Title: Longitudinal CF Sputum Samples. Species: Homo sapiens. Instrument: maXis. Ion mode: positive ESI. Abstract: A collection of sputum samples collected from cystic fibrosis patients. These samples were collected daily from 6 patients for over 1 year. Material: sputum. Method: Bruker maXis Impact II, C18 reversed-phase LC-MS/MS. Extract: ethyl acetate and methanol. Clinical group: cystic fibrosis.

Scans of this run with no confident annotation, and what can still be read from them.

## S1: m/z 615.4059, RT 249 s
strong (>30%): 129.1024 [C6H13N2O+] 136.0782 215.1375 [C10H19N2O3+] 225.1207 226.1248 242.1863 243.1343 [C12H15N6+] 260.1966 [C12H26N3O3+] 373.2760 615.4023 [precursor]
Assignment: Tentative composition C29H55N6O8+.
Candidates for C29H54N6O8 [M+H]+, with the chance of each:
CCC(C)C(N)C(=O)NC(CCC(=O)O)C(=O)NC(C(=O)NC(CCCCN)C(=O)NC(C(=O)O)C(C)CC)C(C)CC (in silico) 0.09
CC(C)CC(N)C(=O)NC(CCC(=O)O)C(=O)NC(CC(C)C)C(=O)NC(CC(C)C)C(=O)NC(CCCCN)C(=O)O 0.04
not listed 0.87

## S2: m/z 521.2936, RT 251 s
strong (>30%): 120.0799 [C8H10N+] 215.1387 [C10H19N2O3+] 243.1338 [C11H19N2O4+] 279.1673
medium (5-30%): 166.0845 245.1902 263.1356 277.1167 [C14H17N2O4+] 300.1622 519.3103
Assignment: Tentative composition C26H41N4O7+. This scan alone may not settle the call.

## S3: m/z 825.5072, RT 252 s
strong (>30%): 486.2556 825.5035 [precursor]
medium (5-30%): 227.1737 [C12H23N2O2+] 284.1270 [C17H18NO3+] 397.2054 487.2567 599.3337 [C22H47N8O11+] 600.3349 623.3760 736.4604
Assignment: Tentative composition C39H69N8O11+.
